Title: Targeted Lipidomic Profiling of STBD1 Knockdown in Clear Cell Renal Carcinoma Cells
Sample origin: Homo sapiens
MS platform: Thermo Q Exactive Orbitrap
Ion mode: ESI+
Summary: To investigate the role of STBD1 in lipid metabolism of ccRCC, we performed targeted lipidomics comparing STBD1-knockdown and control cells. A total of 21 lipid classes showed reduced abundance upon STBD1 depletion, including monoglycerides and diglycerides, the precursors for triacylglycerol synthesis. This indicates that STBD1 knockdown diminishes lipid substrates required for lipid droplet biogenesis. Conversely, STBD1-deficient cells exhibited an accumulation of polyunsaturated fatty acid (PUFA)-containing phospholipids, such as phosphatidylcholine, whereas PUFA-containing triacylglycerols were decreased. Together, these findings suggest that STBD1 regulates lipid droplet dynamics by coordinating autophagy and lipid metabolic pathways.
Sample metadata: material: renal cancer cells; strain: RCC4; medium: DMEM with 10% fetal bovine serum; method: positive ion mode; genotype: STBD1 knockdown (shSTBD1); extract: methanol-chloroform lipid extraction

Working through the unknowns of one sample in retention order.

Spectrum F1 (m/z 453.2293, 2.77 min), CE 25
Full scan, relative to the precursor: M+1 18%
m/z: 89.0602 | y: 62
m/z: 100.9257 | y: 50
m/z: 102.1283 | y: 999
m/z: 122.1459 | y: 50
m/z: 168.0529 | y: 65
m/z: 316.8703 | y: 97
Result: By mass alone: 102.1283 C6H16N+, 89.0602 C4H9O2+.

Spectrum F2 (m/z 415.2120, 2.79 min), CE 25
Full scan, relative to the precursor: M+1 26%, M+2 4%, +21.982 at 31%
m/z: 91.0482 | y: 11
m/z: 119.0859 | y: 999 | ion: C9H11+
m/z: 135.0815 | y: 13
m/z: 160.9597 | y: 12
m/z: 295.1923 | y: 22
m/z: 313.2060 | y: 84
m/z: 331.2142 | y: 34
m/z: 333.0634 | y: 14
m/z: 344.3333 | y: 15
Result: Tentative composition C24H31O6+.
Chance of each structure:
- CCc1ccc(C2OC3COC(c4ccc(CC)cc4)OC3C(C(O)CO)O2)cc1 as [M+H]+ (0.16)
- Dimethyldibenzylidene sorbitol, Cc1ccc(C2OC3COC(c4ccc(C)c(C)c4)OC3C(C(O)CO)O2)cc1C as [M+H]+ (0.10)
- Schizandrin, COc1cc2c(c(OC)c1OC)-c1c(cc(OC)c(OC)c1OC)CC(C)(O)C(C)C2 as [M+H-H2O]+ (0.07)
- not listed (0.67)

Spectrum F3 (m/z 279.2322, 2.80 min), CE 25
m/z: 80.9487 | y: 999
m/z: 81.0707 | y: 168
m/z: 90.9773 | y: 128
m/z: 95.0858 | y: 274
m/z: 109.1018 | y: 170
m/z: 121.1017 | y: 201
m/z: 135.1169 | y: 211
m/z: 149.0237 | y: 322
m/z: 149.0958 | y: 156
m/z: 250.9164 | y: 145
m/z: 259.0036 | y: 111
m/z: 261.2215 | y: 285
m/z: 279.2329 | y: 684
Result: Tentative composition C18H31O2+. A better scan would help confirm this. The spectrum may be mixed.

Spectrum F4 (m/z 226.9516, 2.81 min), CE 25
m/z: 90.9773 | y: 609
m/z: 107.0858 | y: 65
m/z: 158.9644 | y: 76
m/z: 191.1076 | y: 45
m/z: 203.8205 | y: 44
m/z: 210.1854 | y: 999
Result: Likely salt cluster ion: C3HO4F3Na3+. A better scan would help confirm this.

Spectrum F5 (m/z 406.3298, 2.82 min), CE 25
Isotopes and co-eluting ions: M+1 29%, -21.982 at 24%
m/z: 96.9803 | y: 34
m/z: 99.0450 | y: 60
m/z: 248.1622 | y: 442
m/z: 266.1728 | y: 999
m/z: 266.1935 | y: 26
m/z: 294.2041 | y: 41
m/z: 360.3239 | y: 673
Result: Tentative composition C23H45NNaO3+.

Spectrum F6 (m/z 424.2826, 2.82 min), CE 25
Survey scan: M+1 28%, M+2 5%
m/z: 96.9928 | y: 999 | ion: C4HO3+
m/z: 110.0009 | y: 469 | ion: CH5NO3P+
m/z: 217.7629 | y: 463
m/z: 226.1928 | y: 352
m/z: 237.1478 | y: 499
Result: Tentative composition C20H43NO6P+.

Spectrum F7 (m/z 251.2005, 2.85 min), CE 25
m/z: 79.0548 | y: 128 | ion: C6H7+
m/z: 81.0707 | y: 331 | ion: C6H9+
m/z: 83.0860 | y: 121 | ion: C6H11+
m/z: 85.0654 | y: 135 | ion: C5H9O+
m/z: 93.0705 | y: 205 | ion: C7H9+
m/z: 95.0498 | y: 119 | ion: C6H7O+
m/z: 95.0863 | y: 242 | ion: C7H11+
m/z: 97.0653 | y: 152 | ion: C6H9O+
m/z: 107.0862 | y: 176 | ion: C8H11+
m/z: 113.0967 | y: 162 | ion: C7H13O+
m/z: 119.0860 | y: 201 | ion: C9H11+
m/z: 121.1014 | y: 232 | ion: C9H13+
m/z: 123.1168 | y: 179 | ion: C9H15+
m/z: 127.1120 | y: 149 | ion: C8H15O+
m/z: 131.0860 | y: 143 | ion: C10H11+
m/z: 133.1011 | y: 166 | ion: C10H13+
m/z: 135.0810 | y: 174 | ion: C9H11O+
m/z: 135.1172 | y: 203 | ion: C10H15+
m/z: 147.1171 | y: 211 | ion: C11H15+
m/z: 149.0955 | y: 203
m/z: 149.1326 | y: 160 | ion: C11H17+
m/z: 215.1795 | y: 441 | ion: C16H23+ (2 H2O lost)
m/z: 223.9773 | y: 278
m/z: 233.1543 | y: 110
m/z: 233.1904 | y: 344 | ion: C16H25O+ (H2O lost)
m/z: 241.9875 | y: 710
m/z: 251.2019 | y: 999 | ion: C16H27O2+ precursor
Result: Ion formula C16H27O2+; adduct and structure open. The spectrum may be mixed.

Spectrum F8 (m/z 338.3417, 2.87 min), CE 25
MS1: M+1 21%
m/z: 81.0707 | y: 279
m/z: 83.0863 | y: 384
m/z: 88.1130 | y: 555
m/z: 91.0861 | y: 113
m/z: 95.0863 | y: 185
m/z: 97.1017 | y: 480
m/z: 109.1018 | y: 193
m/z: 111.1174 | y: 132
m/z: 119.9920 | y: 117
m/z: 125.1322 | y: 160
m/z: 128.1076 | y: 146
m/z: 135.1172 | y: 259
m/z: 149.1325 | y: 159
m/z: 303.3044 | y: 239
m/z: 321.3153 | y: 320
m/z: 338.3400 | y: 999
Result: By mass alone: 135.1172 C10H15+, 128.1076 C7H14NO+, 111.1174 C8H15+, 109.1018 C8H13+, 97.1017 C7H13+, 95.0863 C7H11+, 83.0863 C6H11+, 81.0707 C6H9+.

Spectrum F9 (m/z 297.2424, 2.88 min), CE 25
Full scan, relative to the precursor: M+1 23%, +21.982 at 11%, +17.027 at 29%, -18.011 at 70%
m/z: 80.9482 | y: 142
m/z: 81.0707 | y: 217 | ion: C6H9+
m/z: 95.0860 | y: 279 | ion: C7H11+
m/z: 109.1018 | y: 213 | ion: C8H13+
m/z: 121.1016 | y: 263 | ion: C9H13+
m/z: 141.1269 | y: 209
m/z: 147.1183 | y: 163 | ion: C11H15+
m/z: 154.0989 | y: 156
m/z: 169.1579 | y: 191
m/z: 243.2118 | y: 349 | ion: C18H27+ (3 H2O lost)
m/z: 261.2223 | y: 391 | ion: C18H29O+ (2 H2O lost)
m/z: 279.2319 | y: 999
m/z: 297.2401 | y: 194
Result: Ion formula C18H33O3+; adduct and structure open.

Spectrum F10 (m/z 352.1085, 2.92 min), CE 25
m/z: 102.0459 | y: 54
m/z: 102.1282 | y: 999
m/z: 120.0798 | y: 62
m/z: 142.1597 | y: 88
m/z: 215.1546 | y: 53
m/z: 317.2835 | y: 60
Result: By mass alone: 142.1597 C9H20N+, 102.1282 C6H16N+. Formula candidates: C9H22NO13+ (58% of fragment height).

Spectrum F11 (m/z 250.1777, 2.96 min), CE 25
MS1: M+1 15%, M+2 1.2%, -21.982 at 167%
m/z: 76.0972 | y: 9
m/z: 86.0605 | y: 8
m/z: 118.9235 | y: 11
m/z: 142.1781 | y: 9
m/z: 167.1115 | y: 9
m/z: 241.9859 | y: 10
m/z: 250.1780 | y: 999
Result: Ion formula C13H25NNaO2+; adduct and structure open. Another ion of the same compound would help confirm this.

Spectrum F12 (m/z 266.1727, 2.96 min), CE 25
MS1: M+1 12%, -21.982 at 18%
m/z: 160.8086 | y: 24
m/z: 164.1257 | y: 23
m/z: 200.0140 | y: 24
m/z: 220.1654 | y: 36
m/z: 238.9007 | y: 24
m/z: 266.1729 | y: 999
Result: Ion formula C13H25NNaO3+; adduct and structure open. Another ion of the same compound would help confirm this.

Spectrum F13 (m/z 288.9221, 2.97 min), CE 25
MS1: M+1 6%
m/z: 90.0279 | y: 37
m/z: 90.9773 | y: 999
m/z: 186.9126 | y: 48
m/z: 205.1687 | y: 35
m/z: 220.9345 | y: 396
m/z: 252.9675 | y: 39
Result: Reads as inorganic or metal-containing ion.

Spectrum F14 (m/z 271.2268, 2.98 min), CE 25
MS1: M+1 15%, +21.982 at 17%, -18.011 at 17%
m/z: 81.0706 | y: 999 | ion: C6H9+
m/z: 83.0866 | y: 560 | ion: C6H11+
m/z: 95.0862 | y: 845 | ion: C7H11+
m/z: 109.1019 | y: 633 | ion: C8H13+
m/z: 111.1174 | y: 754 | ion: C8H15+
m/z: 114.0920 | y: 532
m/z: 131.9235 | y: 458
m/z: 193.1586 | y: 820
m/z: 195.9507 | y: 443
m/z: 217.1944 | y: 465
Result: Tentative composition C16H31O3+.
Chance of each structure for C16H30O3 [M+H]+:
- 6-[(1S)-1-hydroxyundecyl]oxan-2-one, CCCCCCCCCCC(O)C1CCCC(=O)O1 (0.11)
- not listed (0.89)

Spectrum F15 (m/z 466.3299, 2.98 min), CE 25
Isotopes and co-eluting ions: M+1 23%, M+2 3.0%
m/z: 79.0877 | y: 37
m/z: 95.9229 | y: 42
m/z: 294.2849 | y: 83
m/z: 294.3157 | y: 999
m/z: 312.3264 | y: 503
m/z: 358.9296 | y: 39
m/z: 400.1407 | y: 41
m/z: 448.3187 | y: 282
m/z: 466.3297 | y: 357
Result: Ion formula C23H49NO6P+; adduct and structure open.
